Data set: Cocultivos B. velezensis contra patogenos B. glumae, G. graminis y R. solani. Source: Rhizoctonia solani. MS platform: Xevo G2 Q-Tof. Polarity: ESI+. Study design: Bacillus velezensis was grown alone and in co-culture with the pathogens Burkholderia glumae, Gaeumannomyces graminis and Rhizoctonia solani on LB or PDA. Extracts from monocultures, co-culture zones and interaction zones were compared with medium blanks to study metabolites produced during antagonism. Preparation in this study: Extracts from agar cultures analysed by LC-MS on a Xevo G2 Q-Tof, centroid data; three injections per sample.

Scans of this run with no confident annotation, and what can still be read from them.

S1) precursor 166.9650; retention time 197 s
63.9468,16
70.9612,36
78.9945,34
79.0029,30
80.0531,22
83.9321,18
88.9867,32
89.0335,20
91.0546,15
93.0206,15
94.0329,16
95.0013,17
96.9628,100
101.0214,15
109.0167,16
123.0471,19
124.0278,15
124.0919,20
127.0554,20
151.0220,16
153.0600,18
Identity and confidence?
Not annotated.

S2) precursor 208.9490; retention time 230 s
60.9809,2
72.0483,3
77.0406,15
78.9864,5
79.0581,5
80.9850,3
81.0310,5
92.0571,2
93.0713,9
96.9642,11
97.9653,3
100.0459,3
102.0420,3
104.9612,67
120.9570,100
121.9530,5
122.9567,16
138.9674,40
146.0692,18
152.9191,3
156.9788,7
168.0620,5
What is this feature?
Reads as inorganic or metal-containing ion.

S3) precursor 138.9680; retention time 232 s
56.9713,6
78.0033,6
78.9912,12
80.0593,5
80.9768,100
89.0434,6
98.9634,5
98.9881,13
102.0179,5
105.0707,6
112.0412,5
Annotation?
Reads as inorganic or metal-containing ion.

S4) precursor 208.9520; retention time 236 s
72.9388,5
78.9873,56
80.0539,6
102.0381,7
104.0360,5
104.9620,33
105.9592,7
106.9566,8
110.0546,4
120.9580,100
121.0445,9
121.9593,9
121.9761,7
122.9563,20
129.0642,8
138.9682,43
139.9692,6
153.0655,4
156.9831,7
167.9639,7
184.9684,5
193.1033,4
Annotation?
Reads as inorganic or metal-containing ion.

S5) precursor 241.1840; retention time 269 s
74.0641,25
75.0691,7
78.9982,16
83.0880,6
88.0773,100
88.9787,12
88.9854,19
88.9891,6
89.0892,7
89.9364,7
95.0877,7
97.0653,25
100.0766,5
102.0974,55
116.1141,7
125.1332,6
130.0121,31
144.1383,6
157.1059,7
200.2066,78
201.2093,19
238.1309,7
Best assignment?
Unknown.

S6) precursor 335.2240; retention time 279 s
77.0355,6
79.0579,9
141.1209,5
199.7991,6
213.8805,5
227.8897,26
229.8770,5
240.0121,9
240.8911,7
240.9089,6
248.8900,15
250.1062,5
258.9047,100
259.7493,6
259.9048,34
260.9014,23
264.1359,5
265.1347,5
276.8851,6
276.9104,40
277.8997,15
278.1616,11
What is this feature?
Ion formula probably C20H31O4+. Much of the strong signal is not assigned to this ion.

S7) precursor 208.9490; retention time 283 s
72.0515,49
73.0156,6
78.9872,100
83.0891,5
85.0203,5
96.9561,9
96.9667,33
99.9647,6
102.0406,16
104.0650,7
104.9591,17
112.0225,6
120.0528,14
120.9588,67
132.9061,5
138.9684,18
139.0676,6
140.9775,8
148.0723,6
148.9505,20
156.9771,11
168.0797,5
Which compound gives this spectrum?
Reads as inorganic or metal-containing ion. A better scan would help confirm this.

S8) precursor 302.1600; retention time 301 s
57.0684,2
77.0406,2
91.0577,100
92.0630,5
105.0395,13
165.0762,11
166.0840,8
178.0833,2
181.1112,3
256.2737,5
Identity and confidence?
Formula candidates: C18H24NOS+ (34% of fragment height).

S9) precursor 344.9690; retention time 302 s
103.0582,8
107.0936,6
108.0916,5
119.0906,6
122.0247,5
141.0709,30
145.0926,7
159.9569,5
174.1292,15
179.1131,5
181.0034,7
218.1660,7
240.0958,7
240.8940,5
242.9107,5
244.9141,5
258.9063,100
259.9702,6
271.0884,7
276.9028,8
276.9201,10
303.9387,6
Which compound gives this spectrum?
Small ions: 141.0709 C11H9+.

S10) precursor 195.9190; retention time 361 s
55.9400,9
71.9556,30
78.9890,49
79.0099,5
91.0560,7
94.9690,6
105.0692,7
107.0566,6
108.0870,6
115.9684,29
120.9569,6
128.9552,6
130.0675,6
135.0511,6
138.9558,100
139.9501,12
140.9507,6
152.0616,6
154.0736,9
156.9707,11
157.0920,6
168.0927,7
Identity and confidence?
Reads as inorganic or metal-containing ion. A better scan would help confirm this.

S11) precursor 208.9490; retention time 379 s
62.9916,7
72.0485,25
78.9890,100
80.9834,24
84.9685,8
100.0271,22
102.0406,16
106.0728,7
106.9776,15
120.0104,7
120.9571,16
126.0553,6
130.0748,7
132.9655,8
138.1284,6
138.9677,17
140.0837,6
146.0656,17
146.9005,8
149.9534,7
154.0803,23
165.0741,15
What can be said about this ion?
Reads as inorganic or metal-containing ion. A better scan would help confirm this.

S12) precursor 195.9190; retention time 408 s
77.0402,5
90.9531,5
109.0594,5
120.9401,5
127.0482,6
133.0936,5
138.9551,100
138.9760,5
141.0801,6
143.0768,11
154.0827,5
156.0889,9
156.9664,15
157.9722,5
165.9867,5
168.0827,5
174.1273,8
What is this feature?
Reads as inorganic or metal-containing ion. A better scan would help confirm this.

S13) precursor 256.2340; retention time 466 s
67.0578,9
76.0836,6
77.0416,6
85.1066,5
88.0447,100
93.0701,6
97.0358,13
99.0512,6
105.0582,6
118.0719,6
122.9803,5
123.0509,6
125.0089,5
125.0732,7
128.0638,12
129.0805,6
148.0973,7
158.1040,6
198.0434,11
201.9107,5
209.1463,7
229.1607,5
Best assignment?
Not annotated.

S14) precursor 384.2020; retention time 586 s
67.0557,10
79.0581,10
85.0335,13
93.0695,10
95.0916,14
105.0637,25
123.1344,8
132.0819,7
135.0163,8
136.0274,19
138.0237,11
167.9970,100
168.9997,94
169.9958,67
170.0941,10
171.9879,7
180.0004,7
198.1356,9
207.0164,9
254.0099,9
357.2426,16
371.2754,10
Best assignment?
Small ions: 132.0819 C9H10N+.

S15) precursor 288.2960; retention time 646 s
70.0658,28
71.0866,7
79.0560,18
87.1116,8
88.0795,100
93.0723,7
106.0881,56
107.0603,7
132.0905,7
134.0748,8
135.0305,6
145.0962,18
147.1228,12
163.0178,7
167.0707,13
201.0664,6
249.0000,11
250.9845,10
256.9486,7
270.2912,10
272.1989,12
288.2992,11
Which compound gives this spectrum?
Small ions: 71.0866 C5H11+, 70.0658 C4H8N+. Commonly read as 70.0658 (proline immonium), though other structures fit.

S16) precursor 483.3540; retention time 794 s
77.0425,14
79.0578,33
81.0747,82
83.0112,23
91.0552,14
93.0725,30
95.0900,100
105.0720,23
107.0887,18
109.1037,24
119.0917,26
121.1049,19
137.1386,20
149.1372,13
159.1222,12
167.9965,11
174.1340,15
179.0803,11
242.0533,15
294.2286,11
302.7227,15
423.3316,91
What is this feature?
Neutral losses: C2H4O2 to 423.3316. Small ions: 91.0552 C7H7+.

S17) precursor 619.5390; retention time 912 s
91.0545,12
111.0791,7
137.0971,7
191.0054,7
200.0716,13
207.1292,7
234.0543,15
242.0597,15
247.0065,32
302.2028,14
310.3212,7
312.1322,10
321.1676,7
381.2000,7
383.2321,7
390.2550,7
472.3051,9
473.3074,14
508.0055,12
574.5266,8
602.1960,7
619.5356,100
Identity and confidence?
Small ions: 137.0971 C9H13O+, 91.0545 C7H7+. Commonly read as 91.0545 (benzyl or tropylium), though other structures fit.
